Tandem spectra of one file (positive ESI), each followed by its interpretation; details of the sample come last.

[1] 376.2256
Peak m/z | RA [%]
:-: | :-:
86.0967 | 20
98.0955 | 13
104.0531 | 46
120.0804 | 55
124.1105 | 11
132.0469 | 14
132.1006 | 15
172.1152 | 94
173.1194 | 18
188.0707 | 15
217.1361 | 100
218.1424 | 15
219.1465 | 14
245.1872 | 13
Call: Tentative composition C17H34N3O4S+. RT 5.1 min.
Fragment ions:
86.0967 = C5H12N+
98.0955 = C6H12N+
104.0531 = C4H10NS+
132.0469 = C5H10NOS+
172.1152 = C9H18NS+
188.0707 = C11H10NO2+
217.1361 = C10H21N2OS+
245.1872 = C15H23N3+•
Candidates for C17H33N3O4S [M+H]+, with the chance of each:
Met-Leu-Leu, CSCCC(N)C(=O)NC(CC(C)C)C(=O)NC(CC(C)C)C(=O)O (8%)
Met-Ile-Leu, CCC(C)C(NC(=O)C(N)CCSC)C(=O)NC(CC(C)C)C(=O)O (6%)
none of these (86%)

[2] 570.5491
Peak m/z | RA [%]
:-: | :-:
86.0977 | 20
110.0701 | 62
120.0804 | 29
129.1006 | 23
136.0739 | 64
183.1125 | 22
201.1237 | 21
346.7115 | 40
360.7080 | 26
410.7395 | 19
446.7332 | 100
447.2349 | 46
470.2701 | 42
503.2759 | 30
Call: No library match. No confident formula. RT 5.2 min.

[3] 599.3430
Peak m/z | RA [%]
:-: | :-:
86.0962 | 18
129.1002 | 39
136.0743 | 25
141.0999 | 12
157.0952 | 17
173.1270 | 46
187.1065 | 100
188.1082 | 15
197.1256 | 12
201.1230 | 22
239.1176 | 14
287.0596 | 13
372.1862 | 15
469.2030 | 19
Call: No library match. No confident formula. Low-mass fragments fit 86.0962 C5H12N+. Possible markers: 86.0962 (leucine or isoleucine immonium). RT 5.2 min.

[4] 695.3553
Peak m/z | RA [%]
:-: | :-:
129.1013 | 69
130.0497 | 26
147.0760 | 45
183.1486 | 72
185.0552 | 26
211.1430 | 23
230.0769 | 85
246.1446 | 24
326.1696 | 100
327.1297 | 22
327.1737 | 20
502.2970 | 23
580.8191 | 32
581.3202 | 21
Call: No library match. No confident formula. Low-mass fragments fit 147.0760 C5H11N2O3+, 130.0497 C5H8NO3+. RT 5.1 min.

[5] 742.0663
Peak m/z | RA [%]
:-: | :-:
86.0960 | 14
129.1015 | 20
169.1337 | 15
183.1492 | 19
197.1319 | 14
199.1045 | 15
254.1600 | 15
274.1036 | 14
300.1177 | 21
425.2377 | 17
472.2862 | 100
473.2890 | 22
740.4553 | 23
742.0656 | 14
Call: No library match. No confident formula. Low-mass fragments fit 169.1337 C9H17N2O+, 86.0960 C5H12N+. RT 5.4 min.

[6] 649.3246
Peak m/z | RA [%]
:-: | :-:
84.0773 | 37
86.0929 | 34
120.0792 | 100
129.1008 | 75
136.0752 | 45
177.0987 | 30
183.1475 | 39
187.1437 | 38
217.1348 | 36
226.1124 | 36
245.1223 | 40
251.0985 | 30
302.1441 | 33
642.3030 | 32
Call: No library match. No confident formula. Low-mass fragments fit 136.0752 C8H10NO+. Possible markers: 136.0752 (tyrosine immonium). RT 5.3 min.

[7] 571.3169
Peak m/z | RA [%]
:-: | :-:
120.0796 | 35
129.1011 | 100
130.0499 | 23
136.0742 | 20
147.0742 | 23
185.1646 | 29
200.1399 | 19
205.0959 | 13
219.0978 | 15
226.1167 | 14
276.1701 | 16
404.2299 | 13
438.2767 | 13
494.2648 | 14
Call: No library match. No confident formula. Low-mass fragments fit 130.0499 C5H8NO3+. RT 5.1 min.

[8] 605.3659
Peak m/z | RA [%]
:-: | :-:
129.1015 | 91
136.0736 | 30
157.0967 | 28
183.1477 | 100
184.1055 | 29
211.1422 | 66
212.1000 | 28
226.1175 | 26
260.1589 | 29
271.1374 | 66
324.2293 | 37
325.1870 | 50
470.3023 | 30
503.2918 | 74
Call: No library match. No confident formula. Low-mass fragments fit 157.0967 C7H13N2O2+. RT 5.2 min.

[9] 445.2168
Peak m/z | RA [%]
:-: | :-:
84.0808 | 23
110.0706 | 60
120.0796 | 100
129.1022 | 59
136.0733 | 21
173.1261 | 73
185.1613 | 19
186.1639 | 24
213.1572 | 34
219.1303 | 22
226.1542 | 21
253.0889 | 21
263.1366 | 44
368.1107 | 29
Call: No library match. No confident formula. Low-mass fragments fit 110.0706 C5H8N3+, 84.0808 C5H10N+. Possible markers: 110.0706 (histidine immonium), 84.0808 (lysine or pipecolate immonium). RT 5.3 min.

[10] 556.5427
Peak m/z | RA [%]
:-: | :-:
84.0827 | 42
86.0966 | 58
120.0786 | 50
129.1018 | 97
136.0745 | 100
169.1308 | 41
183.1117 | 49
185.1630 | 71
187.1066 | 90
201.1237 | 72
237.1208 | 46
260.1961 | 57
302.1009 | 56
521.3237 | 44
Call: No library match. No confident formula. Low-mass fragments fit 86.0966 C5H12N+. Possible markers: 86.0966 (leucine or isoleucine immonium). RT 5.1 min.

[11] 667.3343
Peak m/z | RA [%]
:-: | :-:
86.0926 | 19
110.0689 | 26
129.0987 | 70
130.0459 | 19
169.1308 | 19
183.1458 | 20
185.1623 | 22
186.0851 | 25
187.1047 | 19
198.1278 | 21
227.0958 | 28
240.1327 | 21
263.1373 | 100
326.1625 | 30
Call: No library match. No confident formula. RT 5.3 min.

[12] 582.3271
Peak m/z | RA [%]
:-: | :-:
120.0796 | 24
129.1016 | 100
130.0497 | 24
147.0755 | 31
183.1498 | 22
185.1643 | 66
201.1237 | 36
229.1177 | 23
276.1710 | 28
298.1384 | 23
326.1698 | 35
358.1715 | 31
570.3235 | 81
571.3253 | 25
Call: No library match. No confident formula. Low-mass fragments fit 147.0755 C5H11N2O3+, 130.0497 C5H8NO3+. RT 5.1 min.

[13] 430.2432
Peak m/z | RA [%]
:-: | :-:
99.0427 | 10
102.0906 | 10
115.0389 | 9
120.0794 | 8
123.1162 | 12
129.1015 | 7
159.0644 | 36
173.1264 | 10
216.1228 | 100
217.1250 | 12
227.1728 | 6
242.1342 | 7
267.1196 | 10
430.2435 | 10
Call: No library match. No confident formula. Low-mass fragments fit 123.1162 C9H15+, 115.0389 C5H7O3+. RT 5.1 min.

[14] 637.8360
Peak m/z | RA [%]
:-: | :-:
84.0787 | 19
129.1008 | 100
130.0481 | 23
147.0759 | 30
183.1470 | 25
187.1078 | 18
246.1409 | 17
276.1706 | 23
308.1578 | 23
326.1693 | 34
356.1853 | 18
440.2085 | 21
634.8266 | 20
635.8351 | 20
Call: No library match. No confident formula. Low-mass fragments fit 147.0759 C5H11N2O3+. RT 5.0 min.

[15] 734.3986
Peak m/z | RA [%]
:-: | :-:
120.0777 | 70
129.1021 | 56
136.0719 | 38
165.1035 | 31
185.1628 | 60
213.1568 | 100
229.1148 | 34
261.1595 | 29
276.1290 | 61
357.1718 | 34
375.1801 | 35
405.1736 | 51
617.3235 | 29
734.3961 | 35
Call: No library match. No confident formula. RT 5.3 min.

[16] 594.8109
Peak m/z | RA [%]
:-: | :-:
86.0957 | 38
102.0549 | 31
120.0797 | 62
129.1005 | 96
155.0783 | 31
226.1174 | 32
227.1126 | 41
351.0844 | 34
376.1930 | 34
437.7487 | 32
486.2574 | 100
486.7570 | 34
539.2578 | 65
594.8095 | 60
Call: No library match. No confident formula. Low-mass fragments fit 102.0549 C4H8NO2+, 86.0957 C5H12N+. Possible markers: 86.0957 (leucine or isoleucine immonium). RT 5.1 min.

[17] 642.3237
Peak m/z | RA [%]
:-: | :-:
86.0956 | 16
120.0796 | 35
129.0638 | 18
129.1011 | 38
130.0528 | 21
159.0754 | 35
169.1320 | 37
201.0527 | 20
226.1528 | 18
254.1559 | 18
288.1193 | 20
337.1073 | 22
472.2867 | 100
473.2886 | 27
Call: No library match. No confident formula. Low-mass fragments fit 159.0754 C6H11N2O3+, 86.0956 C5H12N+. Possible markers: 86.0956 (leucine or isoleucine immonium). RT 5.2 min.

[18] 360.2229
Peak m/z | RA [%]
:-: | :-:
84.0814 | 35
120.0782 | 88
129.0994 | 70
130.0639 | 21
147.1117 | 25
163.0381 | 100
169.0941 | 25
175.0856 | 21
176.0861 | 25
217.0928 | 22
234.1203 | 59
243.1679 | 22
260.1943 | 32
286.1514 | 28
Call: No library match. No confident formula. RT 5.1 min.

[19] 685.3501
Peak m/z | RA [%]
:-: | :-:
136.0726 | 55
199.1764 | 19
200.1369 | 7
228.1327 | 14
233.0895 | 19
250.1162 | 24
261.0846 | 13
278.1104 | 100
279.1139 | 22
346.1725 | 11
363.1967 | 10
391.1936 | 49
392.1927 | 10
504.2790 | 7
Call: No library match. No confident formula. RT 5.3 min.

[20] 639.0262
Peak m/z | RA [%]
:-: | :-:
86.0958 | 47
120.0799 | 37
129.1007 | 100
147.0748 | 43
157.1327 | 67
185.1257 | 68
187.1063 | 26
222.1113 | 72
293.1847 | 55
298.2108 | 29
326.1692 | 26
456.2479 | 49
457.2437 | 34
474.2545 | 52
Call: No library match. No confident formula. Low-mass fragments fit 86.0958 C5H12N+. Possible markers: 86.0958 (leucine or isoleucine immonium). RT 5.4 min.

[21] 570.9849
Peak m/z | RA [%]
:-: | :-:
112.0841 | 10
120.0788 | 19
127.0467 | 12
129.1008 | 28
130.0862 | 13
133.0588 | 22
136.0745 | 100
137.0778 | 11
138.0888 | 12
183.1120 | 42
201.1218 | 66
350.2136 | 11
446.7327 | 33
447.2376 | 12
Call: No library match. No confident formula. Low-mass fragments fit 130.0862 C6H12NO2+. RT 5.2 min.

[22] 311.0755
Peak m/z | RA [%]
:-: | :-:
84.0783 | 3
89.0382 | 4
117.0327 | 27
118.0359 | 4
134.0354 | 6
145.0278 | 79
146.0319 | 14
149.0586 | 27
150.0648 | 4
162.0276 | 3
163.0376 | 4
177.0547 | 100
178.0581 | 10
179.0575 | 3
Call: [M+H]+ of C14H14O8; best candidate, uncertain: feruloyl malate, COc1cc(C=CC(=O)OC(CC(=O)O)C(=O)O)ccc1O. Likely class: Cinnamic acids and derivatives. RT 5.1 min.
Fragment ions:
117.0327 = C8H5O+
145.0278 = C9H5O2+
149.0586 = C9H9O2+
177.0547 = C10H9O3+
Candidates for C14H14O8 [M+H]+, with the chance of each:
feruloyl malate, COc1cc(C=CC(=O)OC(CC(=O)O)C(=O)O)ccc1O (56%)
none of these (44%)

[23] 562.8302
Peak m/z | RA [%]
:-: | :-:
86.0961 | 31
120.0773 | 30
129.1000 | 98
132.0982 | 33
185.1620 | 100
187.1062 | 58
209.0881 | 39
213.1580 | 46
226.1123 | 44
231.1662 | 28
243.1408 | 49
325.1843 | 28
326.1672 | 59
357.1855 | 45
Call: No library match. No confident formula. Low-mass fragments fit 86.0961 C5H12N+. Possible markers: 86.0961 (leucine or isoleucine immonium). RT 5.3 min.

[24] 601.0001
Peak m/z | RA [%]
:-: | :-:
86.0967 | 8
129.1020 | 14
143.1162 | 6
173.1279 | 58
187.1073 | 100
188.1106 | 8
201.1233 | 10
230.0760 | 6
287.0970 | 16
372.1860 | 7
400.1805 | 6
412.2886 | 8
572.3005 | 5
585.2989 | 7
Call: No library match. No confident formula. Low-mass fragments fit 86.0967 C5H12N+. RT 5.2 min.

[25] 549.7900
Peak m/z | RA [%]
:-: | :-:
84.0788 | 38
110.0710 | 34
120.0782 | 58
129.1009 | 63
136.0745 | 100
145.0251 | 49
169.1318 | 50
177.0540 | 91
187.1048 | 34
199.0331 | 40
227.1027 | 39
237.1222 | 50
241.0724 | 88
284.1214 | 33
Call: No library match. No confident formula. Low-mass fragments fit 110.0710 C5H8N3+. Possible markers: 110.0710 (histidine immonium). RT 5.1 min.

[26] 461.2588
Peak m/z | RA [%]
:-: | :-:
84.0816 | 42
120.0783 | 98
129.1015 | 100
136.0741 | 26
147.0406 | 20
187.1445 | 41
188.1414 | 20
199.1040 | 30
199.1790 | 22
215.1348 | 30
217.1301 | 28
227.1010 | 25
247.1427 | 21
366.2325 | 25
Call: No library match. No confident formula. RT 5.3 min.

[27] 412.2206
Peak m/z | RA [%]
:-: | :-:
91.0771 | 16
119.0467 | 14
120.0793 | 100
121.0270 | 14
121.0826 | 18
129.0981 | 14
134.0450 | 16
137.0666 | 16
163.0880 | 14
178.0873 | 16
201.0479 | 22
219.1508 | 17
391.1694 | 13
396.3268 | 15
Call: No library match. No confident formula. RT 5.4 min.

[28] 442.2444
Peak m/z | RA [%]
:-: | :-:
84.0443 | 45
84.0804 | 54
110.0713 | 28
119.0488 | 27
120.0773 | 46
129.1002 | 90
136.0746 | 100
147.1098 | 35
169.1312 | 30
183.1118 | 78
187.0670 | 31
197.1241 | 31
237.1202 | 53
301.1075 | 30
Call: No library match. No confident formula. Low-mass fragments fit 84.0804 C5H10N+, 84.0443 C4H6NO+. Possible markers: 84.0804 (lysine or pipecolate immonium), 84.0443 (glutamate or glutamine fragment). RT 5.1 min.

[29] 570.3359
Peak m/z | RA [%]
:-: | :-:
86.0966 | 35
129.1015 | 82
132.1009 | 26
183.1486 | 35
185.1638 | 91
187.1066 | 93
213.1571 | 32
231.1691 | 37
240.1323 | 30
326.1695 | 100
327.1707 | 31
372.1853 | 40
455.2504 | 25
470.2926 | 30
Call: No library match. No confident formula. Low-mass fragments fit 86.0966 C5H12N+. Possible markers: 86.0966 (leucine or isoleucine immonium). RT 5.4 min.

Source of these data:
Organism: Solanum tuberosum
Mass spectrometer: maXis Impact
Treatment: Steamed
Strain: Atlantic
Material: potato tuber
Flesh color: White
Method: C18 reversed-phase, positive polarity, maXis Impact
Project: Potato Metabolites - C18-LC-MS/MS - Positive Polarity
Keywords: Potato metabolites
MassIVE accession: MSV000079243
